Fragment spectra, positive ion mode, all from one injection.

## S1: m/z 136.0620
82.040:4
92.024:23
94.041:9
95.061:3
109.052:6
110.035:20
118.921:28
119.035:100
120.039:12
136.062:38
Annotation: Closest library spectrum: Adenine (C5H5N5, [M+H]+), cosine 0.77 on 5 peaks; too weak to name it. Mass differences fit NH3 to 119.035. It comes off at 17 s.

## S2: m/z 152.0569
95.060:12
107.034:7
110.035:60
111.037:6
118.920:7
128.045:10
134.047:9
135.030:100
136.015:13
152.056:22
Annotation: Composition C5H6N5O+; not identified further. Likely class: Imidazopyrimidines. This scan alone may not settle the call. It comes off at 18 s.
Fragment ions: 107.034 C4H3N4+ (loss of CH3NO); 110.035 C4H4N3O+ (loss of CH2N2); 134.047 C5H4N5+ (loss of H2O); 135.030 C5H3N4O+ (loss of NH3); 152.056 precursor

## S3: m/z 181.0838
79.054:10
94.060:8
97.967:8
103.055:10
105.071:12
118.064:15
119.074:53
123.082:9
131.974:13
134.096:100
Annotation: No annotation. It comes off at 35 s.

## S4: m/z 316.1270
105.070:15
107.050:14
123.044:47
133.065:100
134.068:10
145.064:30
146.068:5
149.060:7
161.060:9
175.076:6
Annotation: Formula candidates: C16H18N3O4+, score 0.08. Low-mass fragments fit 107.050 C7H7O+, 105.070 C8H9+. It comes off at 232 s.

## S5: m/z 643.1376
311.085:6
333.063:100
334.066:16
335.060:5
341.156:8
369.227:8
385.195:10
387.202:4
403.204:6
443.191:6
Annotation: Composition C24H28N8NaO8S2+; not identified further. This scan alone may not settle the call. It comes off at 236 s.

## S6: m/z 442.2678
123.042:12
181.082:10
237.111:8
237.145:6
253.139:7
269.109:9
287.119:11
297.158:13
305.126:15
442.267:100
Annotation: No confident match or formula. It comes off at 287 s.

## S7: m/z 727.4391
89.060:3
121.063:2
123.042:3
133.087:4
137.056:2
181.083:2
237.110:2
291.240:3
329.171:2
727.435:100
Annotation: Low-mass fragments fit 89.060 C4H9O2+. It comes off at 413 s.

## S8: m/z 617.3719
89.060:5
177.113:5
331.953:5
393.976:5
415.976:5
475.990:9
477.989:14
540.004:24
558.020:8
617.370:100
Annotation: Low-mass fragments fit 89.060 C4H9O2+. It comes off at 415 s.

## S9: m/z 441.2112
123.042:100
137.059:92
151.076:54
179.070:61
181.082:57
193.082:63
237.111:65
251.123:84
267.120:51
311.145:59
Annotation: Best ion formula, uncertain: C22H33O9+. Some main peaks are unassigned, so the spectrum may be mixed. It comes off at 448 s.

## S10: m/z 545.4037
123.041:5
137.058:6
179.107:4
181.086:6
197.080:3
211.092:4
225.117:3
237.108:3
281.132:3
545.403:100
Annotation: Best ion formula, uncertain: C30H57O8+. It comes off at 471 s.

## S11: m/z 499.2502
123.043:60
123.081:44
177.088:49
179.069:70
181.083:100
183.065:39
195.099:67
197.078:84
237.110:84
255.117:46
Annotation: Not annotated. It comes off at 475 s.

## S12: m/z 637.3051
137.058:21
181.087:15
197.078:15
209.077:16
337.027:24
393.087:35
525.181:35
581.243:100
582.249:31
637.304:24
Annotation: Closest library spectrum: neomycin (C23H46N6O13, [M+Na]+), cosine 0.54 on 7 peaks; too weak to name it. Mass differences fit C4H8 to 581.243. It comes off at 491 s.

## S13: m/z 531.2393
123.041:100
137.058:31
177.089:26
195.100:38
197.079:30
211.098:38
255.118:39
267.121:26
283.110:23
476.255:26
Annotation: Best ion formula, uncertain: C25H39O12+. This scan alone may not settle the call. Some main peaks are unassigned, so the spectrum may be mixed. It comes off at 491 s.

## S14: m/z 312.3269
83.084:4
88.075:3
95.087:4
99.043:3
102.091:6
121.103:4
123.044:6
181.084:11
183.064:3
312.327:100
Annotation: Composition C20H42NO+; not identified further. This scan alone may not settle the call. It comes off at 546 s.

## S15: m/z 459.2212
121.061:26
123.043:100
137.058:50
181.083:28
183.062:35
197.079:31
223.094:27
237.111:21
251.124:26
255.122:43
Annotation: Unknown. It comes off at 567 s.

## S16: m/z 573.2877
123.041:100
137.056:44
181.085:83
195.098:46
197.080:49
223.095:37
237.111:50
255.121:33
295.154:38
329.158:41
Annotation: Formula candidates: C26H46NaO12+, score 0.11. It comes off at 574 s.

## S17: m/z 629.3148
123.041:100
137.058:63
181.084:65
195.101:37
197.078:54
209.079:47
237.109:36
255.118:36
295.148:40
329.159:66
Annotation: Formula candidates: C29H50NaO13+, score 0.12. It comes off at 588 s.

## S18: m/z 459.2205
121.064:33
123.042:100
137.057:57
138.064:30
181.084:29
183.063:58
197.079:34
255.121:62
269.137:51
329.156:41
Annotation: Best ion formula, uncertain: C20H36NaO10+. Another ion of the same compound would help confirm this. It comes off at 597 s.
Fragment ions: 183.063 C7H12NaO4+; 329.156 C14H26NaO7+

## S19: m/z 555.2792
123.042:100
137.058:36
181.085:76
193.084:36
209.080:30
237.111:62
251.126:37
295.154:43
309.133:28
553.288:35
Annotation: Formula candidates: C26H44NaO11+, score 0.09. It comes off at 629 s.

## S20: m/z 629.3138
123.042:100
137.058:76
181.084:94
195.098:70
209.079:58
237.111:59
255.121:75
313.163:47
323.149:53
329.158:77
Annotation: Formula candidates: C29H50NaO13+, score 0.12. It comes off at 686 s.

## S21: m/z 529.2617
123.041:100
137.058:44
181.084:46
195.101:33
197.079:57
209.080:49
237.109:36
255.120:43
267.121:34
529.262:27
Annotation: Formula candidates: C24H42NaO11+, score 0.14. It comes off at 703 s.

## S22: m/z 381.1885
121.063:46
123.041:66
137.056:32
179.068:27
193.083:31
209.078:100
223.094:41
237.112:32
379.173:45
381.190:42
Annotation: Ion C18H30NaO7+, likely [M+Na]+ of C18H30O7; structure open. This scan alone may not settle the call. It comes off at 721 s.
Fragment ions: 223.094 C10H16NaO4+; 381.190 precursor

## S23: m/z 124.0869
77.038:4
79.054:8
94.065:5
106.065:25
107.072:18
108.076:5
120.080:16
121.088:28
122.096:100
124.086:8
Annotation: Best ion formula, uncertain: C6H10N3+. This scan alone may not settle the call. Some main peaks are unassigned, so the spectrum may be mixed. It comes off at 731 s.

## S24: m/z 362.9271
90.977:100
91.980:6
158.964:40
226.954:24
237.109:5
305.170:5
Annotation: Reads as inorganic or metal-containing ion. It comes off at 732 s.

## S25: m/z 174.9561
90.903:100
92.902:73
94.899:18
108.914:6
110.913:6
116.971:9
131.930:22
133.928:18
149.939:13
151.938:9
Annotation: Reads as inorganic or metal-containing ion. It comes off at 735 s.

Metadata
Source: Ceratotherium simum simum
MS platform: maXis
Study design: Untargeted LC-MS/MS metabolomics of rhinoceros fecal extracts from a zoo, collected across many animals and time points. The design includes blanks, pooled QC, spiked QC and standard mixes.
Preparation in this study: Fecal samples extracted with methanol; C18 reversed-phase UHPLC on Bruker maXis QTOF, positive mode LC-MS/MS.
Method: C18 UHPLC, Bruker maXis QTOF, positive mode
Material: feces
Extract: methanol
Data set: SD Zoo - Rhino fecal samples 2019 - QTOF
Tags: rhino, transition, fecal metabolome
